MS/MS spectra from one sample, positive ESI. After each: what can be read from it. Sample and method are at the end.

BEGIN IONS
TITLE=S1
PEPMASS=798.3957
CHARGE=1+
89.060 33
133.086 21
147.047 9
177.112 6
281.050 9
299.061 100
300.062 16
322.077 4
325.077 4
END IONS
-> Reads as siloxane background ion. Estimated probability 0.95. RT = 446 s

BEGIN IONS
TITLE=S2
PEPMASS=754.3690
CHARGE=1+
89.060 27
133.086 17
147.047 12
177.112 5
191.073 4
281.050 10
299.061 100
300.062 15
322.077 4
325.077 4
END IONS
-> Reads as siloxane background ion. Estimated probability 0.95. RT = 447 s

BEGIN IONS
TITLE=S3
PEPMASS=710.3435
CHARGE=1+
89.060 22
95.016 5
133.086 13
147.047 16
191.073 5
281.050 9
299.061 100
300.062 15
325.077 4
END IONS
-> Reads as siloxane background ion. Estimated probability 0.95. RT = 449 s

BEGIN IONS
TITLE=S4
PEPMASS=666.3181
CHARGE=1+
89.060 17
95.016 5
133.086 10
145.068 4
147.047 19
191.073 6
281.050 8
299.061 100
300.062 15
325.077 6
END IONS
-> Reads as siloxane background ion. Estimated probability 0.95. RT = 450 s

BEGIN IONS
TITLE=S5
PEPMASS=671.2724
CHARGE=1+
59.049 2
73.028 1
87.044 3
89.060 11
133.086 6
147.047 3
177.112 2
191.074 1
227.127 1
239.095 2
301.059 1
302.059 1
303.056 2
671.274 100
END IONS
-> Small ions: 133.086 C6H13O3+, 89.060 C4H9O2+, 87.044 C4H7O2+, 73.028 C3H5O2+, 59.049 C3H7O+. No formula scored well. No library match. RT = 450 s

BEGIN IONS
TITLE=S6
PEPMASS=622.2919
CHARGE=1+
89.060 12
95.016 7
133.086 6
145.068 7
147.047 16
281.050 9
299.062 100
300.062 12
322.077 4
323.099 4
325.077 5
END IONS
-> Reads as siloxane background ion. Estimated probability 0.95. RT = 451 s

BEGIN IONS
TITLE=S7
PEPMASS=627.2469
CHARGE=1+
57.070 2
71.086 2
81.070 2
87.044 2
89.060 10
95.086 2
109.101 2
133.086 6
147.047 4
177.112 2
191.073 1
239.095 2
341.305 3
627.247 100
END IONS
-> Candidate ion formulas, none certain: C30H43O12S+ (score 0.62, explains 96%). Top candidate: [M+H]+ of C30H42O12S. If C30H43O12S+: fragment formulas: 239.095 C9H19O5S+, 191.073 C8H15O3S+, 177.112 C8H17O4+, 147.047 C6H11O2S+, 133.086 C6H13O3+, 109.101 C8H13+, 95.086 C7H11+, 89.060 C4H9O2+, 87.044 C4H7O2+, 81.070 C6H9+, 71.086 C5H11+, 57.070 C4H9+. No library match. RT = 451 s

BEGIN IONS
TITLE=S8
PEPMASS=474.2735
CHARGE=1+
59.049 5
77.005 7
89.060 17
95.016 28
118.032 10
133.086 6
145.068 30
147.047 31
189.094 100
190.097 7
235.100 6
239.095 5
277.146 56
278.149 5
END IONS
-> Small ions: 133.086 C6H13O3+, 89.060 C4H9O2+, 59.049 C3H7O+. Candidate ion formulas, none certain: C20H44NO9S+ (score 0.33, explains 80%). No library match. RT = 452 s

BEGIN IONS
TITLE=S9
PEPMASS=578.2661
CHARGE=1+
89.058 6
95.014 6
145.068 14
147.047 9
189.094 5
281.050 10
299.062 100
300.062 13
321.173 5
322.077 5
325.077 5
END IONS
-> Reads as siloxane background ion. Estimated probability 0.95. RT = 453 s

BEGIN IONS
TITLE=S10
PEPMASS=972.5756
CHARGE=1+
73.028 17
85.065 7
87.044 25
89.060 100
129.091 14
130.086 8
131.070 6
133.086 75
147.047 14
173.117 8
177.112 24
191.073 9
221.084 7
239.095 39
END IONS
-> Small ions: 173.117 C9H17O3+, 133.086 C6H13O3+, 131.070 C6H11O3+, 130.086 C6H12NO2+, 129.091 C7H13O2+, 89.060 C4H9O2+, 87.044 C4H7O2+, 85.065 C5H9O+, 73.028 C3H5O2+. No formula scored well. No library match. RT = 462 s

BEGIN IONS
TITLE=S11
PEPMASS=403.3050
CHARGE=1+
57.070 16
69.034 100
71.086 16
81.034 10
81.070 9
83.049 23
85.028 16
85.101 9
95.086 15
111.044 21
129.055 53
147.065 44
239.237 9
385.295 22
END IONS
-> Tentatively Span 40, CCCCCCCCCCCCCCCC(=O)OCC(O)C1OCC(O)C1O or a related isomer (C22H42O6, [M+H]+). Estimated probability 0.66. RT = 463 s.
Structure candidates, most likely first: Span 40, CCCCCCCCCCCCCCCC(=O)OCC(O)C1OCC(O)C1O as [M+H]+: 66% | CCCCCCCCCCCCCCCC(=O)OC(C(O)CO)C(O)C(O)CO as [M+H-H2O]+: 7% | CCCCCCCCCCCCCCCC(=O)OC(CO)C(O)C(O)C(O)CO as [M+H-H2O]+: 6% | 2,3,4,5,6-pentahydroxyhexyl hexadecanoate, CCCCCCCCCCCCCCCC(=O)OCC(O)C(O)C(O)C(O)CO as [M+H-H2O]+: 5% | CCCCCCCCCCCCCCCC(=O)OC(CO)C1OCC(O)C1O as [M+H]+: 4% | not listed: 12%
Peaks: 57.070 = C4H9+ | 69.034 = C4H5O+ | 71.086 = C5H11+ | 81.034 = C5H5O+ | 81.070 = C6H9+ | 83.049 = C5H7O+ | 85.028 = C4H5O2+ | 85.101 = C6H13+ | 95.086 = C7H11+ | 111.044 = C6H7O2+ | 129.055 = C6H9O3+ | 147.065 = C6H11O4+ | 239.237 = C16H31O+ | 385.295 = C22H41O5+ (H2O lost)

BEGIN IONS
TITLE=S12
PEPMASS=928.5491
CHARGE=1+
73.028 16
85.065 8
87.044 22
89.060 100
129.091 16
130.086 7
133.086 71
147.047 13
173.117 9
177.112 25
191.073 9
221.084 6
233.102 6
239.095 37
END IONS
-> Small ions: 173.117 C9H17O3+, 133.086 C6H13O3+, 130.086 C6H12NO2+, 129.091 C7H13O2+, 89.060 C4H9O2+, 87.044 C4H7O2+, 85.065 C5H9O+, 73.028 C3H5O2+. No formula scored well. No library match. RT = 463 s

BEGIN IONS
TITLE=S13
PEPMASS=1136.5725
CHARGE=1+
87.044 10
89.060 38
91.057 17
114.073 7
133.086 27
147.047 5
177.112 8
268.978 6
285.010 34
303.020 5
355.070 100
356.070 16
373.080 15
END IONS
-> Small ions: 133.086 C6H13O3+, 89.060 C4H9O2+, 87.044 C4H7O2+. No formula scored well. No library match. RT = 485 s

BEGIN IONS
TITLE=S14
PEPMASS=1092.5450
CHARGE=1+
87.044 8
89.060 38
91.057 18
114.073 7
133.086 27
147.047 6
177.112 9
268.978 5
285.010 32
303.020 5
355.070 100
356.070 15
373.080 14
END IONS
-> Reads as siloxane background ion. Estimated probability 0.95. RT = 488 s

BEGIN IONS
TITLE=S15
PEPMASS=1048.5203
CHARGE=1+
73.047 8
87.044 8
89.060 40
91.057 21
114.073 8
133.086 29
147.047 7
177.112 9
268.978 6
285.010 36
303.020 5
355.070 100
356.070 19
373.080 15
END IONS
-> Reads as siloxane background ion. Estimated probability 0.95. RT = 488 s

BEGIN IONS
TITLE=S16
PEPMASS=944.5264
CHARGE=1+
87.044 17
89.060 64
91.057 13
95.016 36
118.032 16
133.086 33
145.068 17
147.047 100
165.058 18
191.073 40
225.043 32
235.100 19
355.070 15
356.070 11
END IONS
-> Small ions: 133.086 C6H13O3+, 89.060 C4H9O2+, 87.044 C4H7O2+. No formula scored well. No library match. RT = 489 s

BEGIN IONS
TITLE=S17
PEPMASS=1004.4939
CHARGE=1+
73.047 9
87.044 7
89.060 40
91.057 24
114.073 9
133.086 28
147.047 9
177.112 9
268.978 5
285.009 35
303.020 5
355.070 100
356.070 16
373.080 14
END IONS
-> Small ions: 133.086 C6H13O3+, 89.060 C4H9O2+, 87.044 C4H7O2+. No formula scored well. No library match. RT = 490 s

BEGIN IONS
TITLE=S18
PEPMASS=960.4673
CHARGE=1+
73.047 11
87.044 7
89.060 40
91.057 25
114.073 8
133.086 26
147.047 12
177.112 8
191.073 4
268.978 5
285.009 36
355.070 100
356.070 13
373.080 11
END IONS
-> Small ions: 133.086 C6H13O3+, 89.060 C4H9O2+, 87.044 C4H7O2+. No formula scored well. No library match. RT = 491 s

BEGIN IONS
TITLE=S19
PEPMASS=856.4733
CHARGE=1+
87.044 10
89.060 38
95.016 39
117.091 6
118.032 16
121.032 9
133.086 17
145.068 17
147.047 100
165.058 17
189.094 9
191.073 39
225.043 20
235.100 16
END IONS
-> Small ions: 133.086 C6H13O3+, 117.091 C6H13O2+, 89.060 C4H9O2+, 87.044 C4H7O2+. No formula scored well. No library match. RT = 491 s

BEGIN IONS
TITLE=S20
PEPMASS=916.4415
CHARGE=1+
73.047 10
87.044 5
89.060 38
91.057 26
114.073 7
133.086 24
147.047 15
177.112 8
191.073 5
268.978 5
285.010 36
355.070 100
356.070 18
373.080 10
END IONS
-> Small ions: 133.086 C6H13O3+, 89.060 C4H9O2+, 87.044 C4H7O2+. No formula scored well. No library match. RT = 493 s

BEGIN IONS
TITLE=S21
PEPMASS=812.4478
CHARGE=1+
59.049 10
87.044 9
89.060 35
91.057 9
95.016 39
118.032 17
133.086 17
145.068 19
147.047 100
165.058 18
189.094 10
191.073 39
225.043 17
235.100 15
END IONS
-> Small ions: 133.086 C6H13O3+, 89.060 C4H9O2+, 87.044 C4H7O2+, 59.049 C3H7O+. No formula scored well. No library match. RT = 493 s

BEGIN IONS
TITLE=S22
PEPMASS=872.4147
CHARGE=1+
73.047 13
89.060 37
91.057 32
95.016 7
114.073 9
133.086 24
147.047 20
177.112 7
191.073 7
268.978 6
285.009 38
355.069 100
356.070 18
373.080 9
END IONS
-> Small ions: 133.086 C6H13O3+, 89.060 C4H9O2+. No formula scored well. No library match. RT = 493 s

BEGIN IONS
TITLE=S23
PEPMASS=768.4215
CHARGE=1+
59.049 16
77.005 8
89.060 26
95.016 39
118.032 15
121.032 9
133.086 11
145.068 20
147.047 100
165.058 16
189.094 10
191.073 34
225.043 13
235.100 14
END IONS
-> Small ions: 133.086 C6H13O3+, 89.060 C4H9O2+, 59.049 C3H7O+. No formula scored well. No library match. RT = 494 s

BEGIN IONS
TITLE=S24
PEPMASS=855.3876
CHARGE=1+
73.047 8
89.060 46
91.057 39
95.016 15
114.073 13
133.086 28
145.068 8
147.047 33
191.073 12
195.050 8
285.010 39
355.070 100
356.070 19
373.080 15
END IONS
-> Small ions: 133.086 C6H13O3+, 89.060 C4H9O2+. No formula scored well. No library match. RT = 495 s

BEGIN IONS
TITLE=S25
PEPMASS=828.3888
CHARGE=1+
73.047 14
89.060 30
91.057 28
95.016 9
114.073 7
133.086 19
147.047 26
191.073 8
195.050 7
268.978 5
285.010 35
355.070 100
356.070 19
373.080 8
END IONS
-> Small ions: 133.086 C6H13O3+, 89.060 C4H9O2+. No formula scored well. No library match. RT = 496 s

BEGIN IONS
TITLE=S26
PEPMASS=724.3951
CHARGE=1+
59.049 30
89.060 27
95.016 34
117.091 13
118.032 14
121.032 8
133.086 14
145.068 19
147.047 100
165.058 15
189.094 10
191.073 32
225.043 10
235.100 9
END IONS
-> Small ions: 133.086 C6H13O3+, 117.091 C6H13O2+, 89.060 C4H9O2+, 59.049 C3H7O+. Candidate ion formulas, none certain: C34H62NO13S+ (score 0.10, explains 100%). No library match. RT = 497 s

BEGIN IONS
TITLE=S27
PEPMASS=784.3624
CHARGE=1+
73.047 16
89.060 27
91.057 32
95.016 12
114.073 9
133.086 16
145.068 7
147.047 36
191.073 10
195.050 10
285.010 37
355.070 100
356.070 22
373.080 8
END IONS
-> Small ions: 133.086 C6H13O3+, 89.060 C4H9O2+. No formula scored well. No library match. RT = 497 s

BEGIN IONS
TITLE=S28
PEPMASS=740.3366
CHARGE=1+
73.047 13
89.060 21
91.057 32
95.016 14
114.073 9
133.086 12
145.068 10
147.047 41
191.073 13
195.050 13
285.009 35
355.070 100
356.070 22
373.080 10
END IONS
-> Small ions: 133.086 C6H13O3+, 89.060 C4H9O2+. No formula scored well. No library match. RT = 499 s

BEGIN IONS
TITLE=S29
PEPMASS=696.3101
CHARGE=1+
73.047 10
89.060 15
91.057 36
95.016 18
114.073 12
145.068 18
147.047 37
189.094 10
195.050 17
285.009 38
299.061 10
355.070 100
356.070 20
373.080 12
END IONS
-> Small ions: 89.060 C4H9O2+. No formula scored well. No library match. RT = 500 s

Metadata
Source given for the study: built environment
Mass spectrometer: Q Exactive
Study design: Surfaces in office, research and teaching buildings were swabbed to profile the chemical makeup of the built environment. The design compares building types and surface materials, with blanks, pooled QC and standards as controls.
Run details: extract: 50% ethanol; surface location: couch_Rarmrest; setting: office building; material: wood surface swab; method: C18 positive ESI Q Exactive Plus
Dataset: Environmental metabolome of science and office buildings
Tags: built environment
